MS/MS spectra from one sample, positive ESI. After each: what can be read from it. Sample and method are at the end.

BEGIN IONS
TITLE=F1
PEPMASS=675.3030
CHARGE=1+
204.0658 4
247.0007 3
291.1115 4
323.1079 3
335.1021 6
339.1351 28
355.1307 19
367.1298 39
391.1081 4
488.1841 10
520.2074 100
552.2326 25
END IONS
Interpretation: Ion C36H43N4O9+, likely [M+H]+ of C36H42N4O9; structure open. Class: Tetrapyrroles and derivatives. Observed at 216 s.
Fragment ions: 335.1021 = C19H15N2O4+; 339.1351 = C19H19N2O4+; 355.1307 = C22H17N3O2+•; 367.1298 = C20H19N2O5+; 488.1841 = C29H28O7+•; 520.2074 = C28H30N3O7+; 552.2326 = C29H34N3O8+

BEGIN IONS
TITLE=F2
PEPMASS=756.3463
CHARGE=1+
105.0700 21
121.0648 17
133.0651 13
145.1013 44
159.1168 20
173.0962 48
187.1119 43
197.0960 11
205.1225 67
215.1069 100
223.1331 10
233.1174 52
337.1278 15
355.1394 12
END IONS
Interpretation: Tentative composition C36H54NO16+. Observed at 209 s.
Fragment ions: 105.0700 = C8H9+; 121.0648 = C8H9O+; 133.0651 = C9H9O+; 145.1013 = C11H13+; 159.1168 = C12H15+; 173.0962 = C12H13O+; 187.1119 = C13H15O+; 197.0960 = C14H13O+; 205.1225 = C13H17O2+; 215.1069 = C14H15O2+; 223.1331 = C13H19O3+; 233.1174 = C14H17O3+; 337.1278 = C17H21O7+; 355.1394 = C17H23O8+

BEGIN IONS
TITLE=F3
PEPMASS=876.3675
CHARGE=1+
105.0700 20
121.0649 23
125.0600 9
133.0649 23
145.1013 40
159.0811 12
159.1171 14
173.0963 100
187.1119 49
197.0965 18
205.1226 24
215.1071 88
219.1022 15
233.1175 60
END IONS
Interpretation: Low-mass fragments fit 159.1171 C12H15+, 145.1013 C11H13+, 125.0600 C7H9O2+, 121.0649 C8H9O+, 105.0700 C8H9+. Observed at 212 s.

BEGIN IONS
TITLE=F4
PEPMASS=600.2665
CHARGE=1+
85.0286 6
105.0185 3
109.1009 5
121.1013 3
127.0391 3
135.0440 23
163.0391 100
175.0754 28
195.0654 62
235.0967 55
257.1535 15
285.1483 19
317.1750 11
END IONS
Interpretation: Ranked ion formulas (unconfirmed): C28H42NO13+ (100% of fragment height). If right, neutral C28H38O13, [M+NH4]+. If C28H42NO13+: assigned ions: 317.1750 C19H25O4+, 285.1483 C18H21O3+, 257.1535 C17H21O2+, 235.0967 C13H15O4+, 195.0654 C10H11O4+, 175.0754 C11H11O2+, 163.0391 C9H7O3+, 135.0440 C8H7O2+, 109.1009 C8H13+, 85.0286 C4H5O2+. Observed at 206 s.

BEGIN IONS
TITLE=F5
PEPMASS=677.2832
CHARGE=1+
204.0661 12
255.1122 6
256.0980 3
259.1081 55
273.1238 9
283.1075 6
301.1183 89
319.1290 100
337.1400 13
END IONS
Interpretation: Tentative composition C35H41N4O10+. A better scan would help confirm this. Observed at 210 s.
Fragment ions: 204.0661 = C11H10NO3+; 255.1122 = C15H15N2O2+; 259.1081 = C14H15N2O3+; 273.1238 = C15H17N2O3+; 283.1075 = C16H15N2O3+; 301.1183 = C16H17N2O4+; 319.1290 = C16H19N2O5+; 337.1400 = C16H21N2O6+

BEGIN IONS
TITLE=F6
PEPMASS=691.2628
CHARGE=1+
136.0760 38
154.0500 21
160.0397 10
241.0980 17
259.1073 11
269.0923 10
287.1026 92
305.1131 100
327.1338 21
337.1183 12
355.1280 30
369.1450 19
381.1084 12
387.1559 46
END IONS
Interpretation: Tentative composition C35H39N4O11+. Observed at 211 s.
Fragment ions: 136.0760 = C8H10NO+; 154.0500 = C7H8NO3+; 160.0397 = C9H6NO2+; 241.0980 = C14H13N2O2+; 259.1073 = C14H15N2O3+; 269.0923 = C15H13N2O3+; 287.1026 = C15H15N2O4+; 305.1131 = C15H17N2O5+; 327.1338 = C18H19N2O4+; 337.1183 = C19H17N2O4+; 355.1280 = C19H19N2O5+; 369.1450 = C20H21N2O5+; 381.1084 = C20H17N2O6+; 387.1559 = C20H23N2O6+

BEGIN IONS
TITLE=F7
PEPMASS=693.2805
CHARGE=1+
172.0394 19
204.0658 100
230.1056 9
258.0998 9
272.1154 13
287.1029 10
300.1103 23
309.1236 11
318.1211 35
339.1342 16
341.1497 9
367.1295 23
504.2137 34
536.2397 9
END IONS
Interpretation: No annotation. Observed at 215 s.

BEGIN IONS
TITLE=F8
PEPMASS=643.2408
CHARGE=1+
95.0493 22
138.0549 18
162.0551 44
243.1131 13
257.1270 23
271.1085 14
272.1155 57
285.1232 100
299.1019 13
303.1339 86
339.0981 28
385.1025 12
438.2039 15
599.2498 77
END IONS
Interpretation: Precursor loses CO2 to 599.2498. Low-mass fragments fit 138.0549 C7H8NO2+, 95.0493 C6H7O+. Observed at 207 s.

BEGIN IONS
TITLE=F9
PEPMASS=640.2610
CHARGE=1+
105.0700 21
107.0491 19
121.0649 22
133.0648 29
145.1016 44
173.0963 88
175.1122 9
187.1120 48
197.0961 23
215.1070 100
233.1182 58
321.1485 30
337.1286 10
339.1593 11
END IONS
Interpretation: Ion C30H42NO14+, likely [M+NH4]+ of C30H38O14; structure open. Observed at 216 s.
Fragment ions: 105.0700 = C8H9+; 107.0491 = C7H7O+; 121.0649 = C8H9O+; 133.0648 = C9H9O+; 145.1016 = C11H13+; 173.0963 = C12H13O+; 175.1122 = C12H15O+; 187.1120 = C13H15O+; 197.0961 = C14H13O+; 215.1070 = C14H15O2+; 233.1182 = C14H17O3+; 321.1485 = C21H21O3+; 337.1286 = C17H21O7+; 339.1593 = C21H23O4+

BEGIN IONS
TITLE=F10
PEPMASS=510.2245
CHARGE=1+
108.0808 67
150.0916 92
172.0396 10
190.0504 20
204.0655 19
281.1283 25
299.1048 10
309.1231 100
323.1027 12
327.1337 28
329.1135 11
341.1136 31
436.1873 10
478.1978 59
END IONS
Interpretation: Tentative composition C27H32N3O7+. Observed at 215 s.
Fragment ions: 108.0808 = C7H10N+; 150.0916 = C9H12NO+; 172.0396 = C10H6NO2+; 190.0504 = C10H8NO3+; 204.0655 = C11H10NO3+; 281.1283 = C17H17N2O2+; 309.1231 = C18H17N2O3+; 323.1027 = C18H15N2O4+; 327.1337 = C18H19N2O4+; 329.1135 = C17H17N2O5+; 341.1136 = C18H17N2O5+; 436.1873 = C24H26N3O5+; 478.1978 = C26H28N3O6+

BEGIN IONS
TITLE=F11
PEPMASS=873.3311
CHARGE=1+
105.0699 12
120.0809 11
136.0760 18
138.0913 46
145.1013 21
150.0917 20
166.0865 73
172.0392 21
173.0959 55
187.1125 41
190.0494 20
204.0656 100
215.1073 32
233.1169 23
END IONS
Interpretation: Low-mass fragments fit 150.0917 C9H12NO+, 145.1013 C11H13+, 138.0913 C8H12NO+, 136.0760 C8H10NO+, 120.0809 C8H10N+, 105.0699 C8H9+. Often a marker: 136.0760 (tyrosine immonium); isomers are possible. Observed at 209 s.

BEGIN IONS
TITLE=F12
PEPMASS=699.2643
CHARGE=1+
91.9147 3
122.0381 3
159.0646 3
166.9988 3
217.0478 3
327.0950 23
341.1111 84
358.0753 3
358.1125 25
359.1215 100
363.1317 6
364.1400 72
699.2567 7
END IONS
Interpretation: Tentative composition C35H40N4NaO10+. This ion alone may not settle the call. Observed at 207 s.
Fragment ions: 341.1111 = C16H18N2NaO5+; 359.1215 = C16H20N2NaO6+; 363.1317 = C19H20N2NaO4+; 364.1400 = C18H22NO7+; 699.2567 = precursor

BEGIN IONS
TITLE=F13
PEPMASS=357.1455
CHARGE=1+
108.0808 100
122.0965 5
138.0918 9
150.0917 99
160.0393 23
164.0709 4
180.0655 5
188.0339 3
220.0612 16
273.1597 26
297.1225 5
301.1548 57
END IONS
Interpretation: Tentative composition C19H21N2O5+. Observed at 212 s.
Fragment ions: 108.0808 = C7H10N+; 122.0965 = C8H12N+; 138.0918 = C8H12NO+; 150.0917 = C9H12NO+; 160.0393 = C9H6NO2+; 164.0709 = C9H10NO2+; 180.0655 = C9H10NO3+; 220.0612 = C11H10NO4+; 273.1597 = C16H21N2O2+; 297.1225 = C17H17N2O3+; 301.1548 = C17H21N2O3+

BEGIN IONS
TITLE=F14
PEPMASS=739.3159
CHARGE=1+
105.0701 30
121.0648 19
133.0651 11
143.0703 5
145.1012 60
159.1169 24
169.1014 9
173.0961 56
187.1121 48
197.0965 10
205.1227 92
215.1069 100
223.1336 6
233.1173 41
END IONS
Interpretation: Ion C36H51O16+, likely [M+H]+ of C36H50O16; structure open. This ion alone may not settle the call. Observed at 210 s.
Fragment ions: 105.0701 = C8H9+; 121.0648 = C8H9O+; 133.0651 = C9H9O+; 143.0703 = C7H11O3+; 145.1012 = C11H13+; 159.1169 = C12H15+; 169.1014 = C13H13+; 173.0961 = C12H13O+; 187.1121 = C13H15O+; 197.0965 = C14H13O+; 205.1227 = C13H17O2+; 215.1069 = C14H15O2+; 223.1336 = C13H19O3+; 233.1173 = C14H17O3+

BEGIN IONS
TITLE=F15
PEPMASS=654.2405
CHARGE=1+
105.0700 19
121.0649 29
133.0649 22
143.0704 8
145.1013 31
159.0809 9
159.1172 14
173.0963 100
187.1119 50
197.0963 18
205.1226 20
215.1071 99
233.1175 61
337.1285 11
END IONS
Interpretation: Ranked ion formulas (unconfirmed): C30H40NO15+ (100% of fragment height). If right, neutral C30H36O15, [M+NH4]+. If C30H40NO15+: peaks explained: 337.1285 C17H21O7+, 233.1175 C14H17O3+, 215.1071 C14H15O2+, 205.1226 C13H17O2+, 197.0963 C14H13O+, 187.1119 C13H15O+, 173.0963 C12H13O+, 159.1172 C12H15+, 159.0809 C11H11O+, 145.1013 C11H13+, 143.0704 C7H11O3+, 133.0649 C9H9O+, 121.0649 C8H9O+, 105.0700 C8H9+. Observed at 215 s.

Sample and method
Organism: Cucumis melo
Instrument: Q Exactive
Treatment: Pseudomonas 1606
Material: leaf 4
Data set: bacterized plants
Repository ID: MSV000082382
